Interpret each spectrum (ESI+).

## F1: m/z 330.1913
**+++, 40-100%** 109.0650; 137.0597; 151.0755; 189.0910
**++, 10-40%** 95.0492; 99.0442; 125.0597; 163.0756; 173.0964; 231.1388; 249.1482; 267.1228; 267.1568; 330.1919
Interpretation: Assigned ions: 231.1388 C15H19O2+, 173.0964 C12H13O+, 163.0756 C10H11O2+, 151.0755 C9H11O2+, 137.0597 C8H9O2+, 109.0650 C7H9O+. Likely formula C16H24O6 ([M+NH4]+, ion C16H28NO6+). RT 1.8 min.
Structure candidates for C16H24O6 [M+NH4]+, most likely first: CC(C)(O)C1CC23OC2C2OC(C)(C)C(O)CC24OC4C3O1, p=12%; other, p=88%

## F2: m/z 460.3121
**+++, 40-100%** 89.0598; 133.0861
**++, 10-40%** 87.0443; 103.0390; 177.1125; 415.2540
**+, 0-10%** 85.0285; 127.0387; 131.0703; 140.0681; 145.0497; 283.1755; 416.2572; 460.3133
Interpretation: Peaks explained: 133.0861 C6H13O3+, 103.0390 C4H7O3+, 89.0598 C4H9O2+. [M+NH4]+ of C20H42O10; best candidate, uncertain: PEG-10EO, CCOCCOCCOCCOCCOCCOCCOCCOCCOCCO. Class: Organooxygen compounds. RT 1.9 min.
Structure candidates for C20H42O10 [M+NH4]+, most likely first: PEG-10EO, CCOCCOCCOCCOCCOCCOCCOCCOCCOCCO, p=53%; other, p=47%

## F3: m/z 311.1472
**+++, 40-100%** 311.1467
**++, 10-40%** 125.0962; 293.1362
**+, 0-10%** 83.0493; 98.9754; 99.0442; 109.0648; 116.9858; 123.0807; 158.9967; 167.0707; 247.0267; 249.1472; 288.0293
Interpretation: Likely formula C14H24O6 ([M+Na]+, ion C14H24NaO6+). This scan alone may not settle the call. RT 1.9 min.
Structure candidates for C14H24O6 [M+Na]+, most likely first: 3,10-dihydroxy-4,9-dimethyldodec-6-enedioic acid, CC(CC=CCC(C)C(O)CC(=O)O)C(O)CC(=O)O, p=22%; other, p=78%

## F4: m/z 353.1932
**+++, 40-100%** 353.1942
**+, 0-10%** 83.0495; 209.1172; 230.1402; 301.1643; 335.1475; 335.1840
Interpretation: Tentative composition C17H30NaO6+. This scan alone may not settle the call. RT 1.9 min.

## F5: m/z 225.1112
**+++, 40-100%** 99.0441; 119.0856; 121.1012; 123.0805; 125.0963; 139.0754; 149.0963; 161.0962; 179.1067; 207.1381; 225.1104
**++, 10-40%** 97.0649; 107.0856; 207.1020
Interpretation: Precursor loses H2O to 207.1020, CH2O2 to 179.1067, CH2O2 + H2O to 161.0962. By mass alone: 119.0856 C9H11+, 107.0856 C8H11+. RT 1.9 min.

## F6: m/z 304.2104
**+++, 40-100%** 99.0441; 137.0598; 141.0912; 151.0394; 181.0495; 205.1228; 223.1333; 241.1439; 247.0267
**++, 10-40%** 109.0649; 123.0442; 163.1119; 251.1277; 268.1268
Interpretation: Candidate ion formulas, none certain: C15H30NO5+ (73% of fragment height). RT 1.9 min.

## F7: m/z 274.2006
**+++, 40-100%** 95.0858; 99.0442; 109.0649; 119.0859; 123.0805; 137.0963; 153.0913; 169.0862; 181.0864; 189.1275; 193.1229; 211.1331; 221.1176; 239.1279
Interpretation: Peaks explained: 211.1331 C12H19O3+, 99.0442 C5H7O2+. Tentative composition C14H28NO4+. RT 1.9 min.

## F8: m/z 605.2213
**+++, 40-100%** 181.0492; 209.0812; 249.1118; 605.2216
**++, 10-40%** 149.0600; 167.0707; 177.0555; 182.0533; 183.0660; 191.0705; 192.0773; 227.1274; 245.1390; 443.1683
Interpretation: Tentatively Lyoniresinol 9'-glucoside, COc1cc(C2c3c(cc(OC)c(O)c3OC)CC(CO)C2COC2OC(CO)C(O)C(O)C2O)cc(OC)c1O or a related isomer (C28H38O13, [M+Na]+). This scan alone may not settle the call. RT 1.8 min.
Structure candidates for C28H38O13 [M+Na]+, most likely first: Lyoniresinol 9'-glucoside, COc1cc(C2c3c(cc(OC)c(O)c3OC)CC(CO)C2COC2OC(CO)C(O)C(O)C2O)cc(OC)c1O, p=20%; COc1cc(CC2COC(c3cc(OC)c(O)c(OC)c3)C2COC2OC(CO)C(O)C(O)C2O)cc(OC)c1O, p=8%; Lyoniresinol 9-glucoside, COc1cc(C2c3c(cc(OC)c(O)c3OC)CC(COC3OC(CO)C(O)C(O)C3O)C2CO)cc(OC)c1O, p=3%; other, p=69%

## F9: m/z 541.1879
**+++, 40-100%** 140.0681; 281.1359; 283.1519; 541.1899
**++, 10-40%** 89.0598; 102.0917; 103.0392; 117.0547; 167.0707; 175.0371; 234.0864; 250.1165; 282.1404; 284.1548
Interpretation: Likely formula C23H34O13 ([M+Na]+, ion C23H34NaO13+). This scan alone may not settle the call. RT 1.9 min.
Structure candidates for C23H34O13 [M+Na]+, most likely first: COc1cc(CCCO)cc(OC)c1OC1OC(COC(=O)CC(C)(O)CC(=O)O)C(O)C(O)C1O (in silico), p=13%; other, p=87%

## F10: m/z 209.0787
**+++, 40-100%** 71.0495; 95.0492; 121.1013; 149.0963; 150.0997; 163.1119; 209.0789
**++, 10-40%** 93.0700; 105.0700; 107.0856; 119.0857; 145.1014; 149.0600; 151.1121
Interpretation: The ion is C9H14NaO4+. This ion alone may not settle the call. RT 1.8 min.

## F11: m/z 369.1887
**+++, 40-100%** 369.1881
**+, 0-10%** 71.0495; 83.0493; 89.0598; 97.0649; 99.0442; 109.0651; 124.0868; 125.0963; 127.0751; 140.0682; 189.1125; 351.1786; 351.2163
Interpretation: Precursor loses H2O to 351.1786. By mass alone: 125.0963 C8H13O+, 89.0598 C4H9O2+, 83.0493 C5H7O+. Possible markers: 89.0598 (polyethylene glycol unit). RT 1.9 min.

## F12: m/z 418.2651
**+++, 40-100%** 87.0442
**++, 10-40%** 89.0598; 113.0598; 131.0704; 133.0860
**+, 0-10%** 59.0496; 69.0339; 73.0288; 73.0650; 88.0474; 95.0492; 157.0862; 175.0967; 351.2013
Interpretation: Peaks explained: 89.0598 C4H9O2+, 87.0442 C4H7O2+. Tentatively COC(O)COCCOCCOCCOCCOCCOCCOCCO or a related isomer (C17H36O10, [M+NH4]+). RT 1.8 min.
Structure candidates for C17H36O10 [M+NH4]+, most likely first: COC(O)COCCOCCOCCOCCOCCOCCOCCO, p=17%; other, p=83%

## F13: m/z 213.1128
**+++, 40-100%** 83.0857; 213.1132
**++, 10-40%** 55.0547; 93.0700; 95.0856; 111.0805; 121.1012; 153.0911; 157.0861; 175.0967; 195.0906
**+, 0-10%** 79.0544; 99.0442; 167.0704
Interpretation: Fragments: 175.0967 C8H15O4+, 157.0861 C8H13O3+, 111.0805 C7H11O+, 83.0857 C6H11+. Tentative composition C11H17O4+. RT 1.9 min.

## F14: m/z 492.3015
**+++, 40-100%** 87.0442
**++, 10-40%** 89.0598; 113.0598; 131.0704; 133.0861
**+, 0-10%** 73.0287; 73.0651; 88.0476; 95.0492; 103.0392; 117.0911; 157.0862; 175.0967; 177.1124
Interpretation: Fragments: 89.0598 C4H9O2+, 87.0442 C4H7O2+. Tentatively OCCOCCOCCOCCOCCOOCCOCCOCCOCCOCCO or a related isomer (C20H42O12, [M+NH4]+). Class: Organooxygen compounds. RT 1.9 min.
Structure candidates for C20H42O12 [M+NH4]+, most likely first: OCCOCCOCCOCCOCCOOCCOCCOCCOCCOCCO, p=20%; other, p=80%

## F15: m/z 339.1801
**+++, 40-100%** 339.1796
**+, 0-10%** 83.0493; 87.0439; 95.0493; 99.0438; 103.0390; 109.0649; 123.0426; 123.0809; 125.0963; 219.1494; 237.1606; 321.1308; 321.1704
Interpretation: Fragments: 321.1704 C18H25O5+, 99.0438 C5H7O2+, 87.0439 C4H7O2+. Tentative composition C18H27O6+. RT 1.9 min.

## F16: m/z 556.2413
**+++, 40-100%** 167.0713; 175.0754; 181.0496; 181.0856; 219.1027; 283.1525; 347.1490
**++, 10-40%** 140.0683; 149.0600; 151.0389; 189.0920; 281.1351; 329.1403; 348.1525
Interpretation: Likely formula C26H34O12 ([M+NH4]+, ion C26H38NO12+). This scan alone may not settle the call. RT 1.8 min.

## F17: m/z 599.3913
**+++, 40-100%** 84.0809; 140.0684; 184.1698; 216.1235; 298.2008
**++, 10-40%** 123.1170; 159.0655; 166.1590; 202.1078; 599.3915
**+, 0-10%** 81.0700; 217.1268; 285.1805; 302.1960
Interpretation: Tentative composition C31H55N2O9+. RT 1.8 min.

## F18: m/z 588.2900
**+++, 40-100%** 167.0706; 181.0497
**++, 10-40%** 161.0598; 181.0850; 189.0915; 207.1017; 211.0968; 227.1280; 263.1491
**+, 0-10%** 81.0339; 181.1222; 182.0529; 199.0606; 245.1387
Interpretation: Tentative composition C24H46NO15+. This scan alone may not settle the call. RT 1.9 min.

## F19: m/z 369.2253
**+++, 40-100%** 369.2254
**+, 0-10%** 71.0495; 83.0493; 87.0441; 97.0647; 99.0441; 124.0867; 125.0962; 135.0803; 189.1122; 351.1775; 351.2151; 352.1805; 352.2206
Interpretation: Likely formula C20H32O6 ([M+H]+, ion C20H33O6+). This scan alone may not settle the call. RT 1.9 min.

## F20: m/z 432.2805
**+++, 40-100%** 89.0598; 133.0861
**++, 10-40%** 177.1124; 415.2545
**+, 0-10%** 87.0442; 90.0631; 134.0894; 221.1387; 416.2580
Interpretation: Fragments: 415.2545 C18H39O10+, 177.1124 C8H17O4+, 133.0861 C6H13O3+, 89.0598 C4H9O2+, 87.0442 C4H7O2+. [M+NH4]+ of C18H38O10, probably Nonaethylene glycol, OCCOCCOCCOCCOCCOCCOCCOCCOCCO. Class: Organooxygen compounds. RT 1.9 min.
Structure candidates for C18H38O10 [M+NH4]+, most likely first: Nonaethylene glycol, OCCOCCOCCOCCOCCOCCOCCOCCOCCO, p=88%; other, p=12%

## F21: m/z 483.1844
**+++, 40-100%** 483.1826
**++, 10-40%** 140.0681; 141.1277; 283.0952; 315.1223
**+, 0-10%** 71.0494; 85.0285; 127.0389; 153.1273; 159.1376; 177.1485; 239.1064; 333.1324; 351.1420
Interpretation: Precursor loses C5H8O4 to 351.1420. By mass alone: 141.1277 C9H17O+, 85.0285 C4H5O2+, 71.0494 C4H7O+. RT 1.8 min.

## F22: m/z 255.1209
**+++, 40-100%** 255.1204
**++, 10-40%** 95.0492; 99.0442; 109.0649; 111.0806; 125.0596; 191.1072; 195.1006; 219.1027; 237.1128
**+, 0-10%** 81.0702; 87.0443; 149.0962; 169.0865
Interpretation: Candidate ion formulas, none certain: C11H20NaO5+ (76% of fragment height). Precursor loses C2H4O2 to 195.1006. By mass alone: 87.0443 C4H7O2+, 81.0702 C6H9+. RT 1.9 min.

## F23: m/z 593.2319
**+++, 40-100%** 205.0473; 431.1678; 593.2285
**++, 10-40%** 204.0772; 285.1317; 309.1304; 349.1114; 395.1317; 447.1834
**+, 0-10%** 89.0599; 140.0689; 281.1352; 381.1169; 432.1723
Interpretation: By mass alone: 89.0599 C4H9O2+. RT 1.8 min.

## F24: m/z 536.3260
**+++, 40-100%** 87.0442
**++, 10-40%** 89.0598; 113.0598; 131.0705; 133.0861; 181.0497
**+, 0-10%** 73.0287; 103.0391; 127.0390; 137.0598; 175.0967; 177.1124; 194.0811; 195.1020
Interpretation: Main product ions: 113.0598 C6H9O2+, 89.0598 C4H9O2+, 87.0442 C4H7O2+. Likely formula C22H46O13 ([M+NH4]+, ion C22H50NO13+). RT 1.9 min.

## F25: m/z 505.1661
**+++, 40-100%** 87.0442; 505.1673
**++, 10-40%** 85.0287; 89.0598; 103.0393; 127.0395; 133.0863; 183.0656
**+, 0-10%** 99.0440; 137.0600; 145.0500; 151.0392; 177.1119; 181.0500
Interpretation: Tentatively Hovetrichoside A, COc1cc(C(CO)C(OC2OC(CO)C(O)C(O)C2O)c2ccc(O)c(OC)c2)ccc1O or a related isomer (C23H30O11, [M+Na]+). This scan alone may not settle the call. RT 1.8 min.

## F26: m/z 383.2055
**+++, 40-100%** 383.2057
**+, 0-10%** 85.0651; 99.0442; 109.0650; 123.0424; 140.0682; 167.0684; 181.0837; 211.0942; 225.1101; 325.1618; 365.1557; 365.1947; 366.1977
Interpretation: Precursor loses H2O to 365.1947. By mass alone: 85.0651 C5H9O+. RT 1.9 min.

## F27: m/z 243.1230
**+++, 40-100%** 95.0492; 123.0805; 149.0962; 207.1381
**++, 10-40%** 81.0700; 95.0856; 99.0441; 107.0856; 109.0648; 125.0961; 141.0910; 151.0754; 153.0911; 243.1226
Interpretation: Fragment formulas: 149.0962 C10H13O+, 123.0805 C8H11O+, 99.0441 C5H7O2+, 95.0492 C6H7O+. Likely formula C12H18O5 ([M+H]+, ion C12H19O5+). RT 1.8 min.

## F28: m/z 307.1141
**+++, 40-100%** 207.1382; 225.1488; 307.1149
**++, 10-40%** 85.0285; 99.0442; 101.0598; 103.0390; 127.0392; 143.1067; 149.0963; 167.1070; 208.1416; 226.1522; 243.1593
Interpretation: Tentative composition C14H20NaO6+. This ion alone may not settle the call. RT 1.8 min.

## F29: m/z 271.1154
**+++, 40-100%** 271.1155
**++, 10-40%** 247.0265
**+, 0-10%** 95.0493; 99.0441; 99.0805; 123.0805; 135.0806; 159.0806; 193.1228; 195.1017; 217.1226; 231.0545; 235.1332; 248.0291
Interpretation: The ion is C11H20NaO6+. This ion alone may not settle the call. RT 1.9 min.

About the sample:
Species: Homo sapiens
Acquired on: Q Exactive
Study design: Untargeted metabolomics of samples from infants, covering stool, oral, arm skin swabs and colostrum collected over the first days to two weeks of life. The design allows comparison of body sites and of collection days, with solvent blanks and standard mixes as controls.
Sample metadata: method: C18 reverse phase, positive ESI, Q Exactive; time: day 5; extract: ethanol-water (9:1); material: arm skin swab
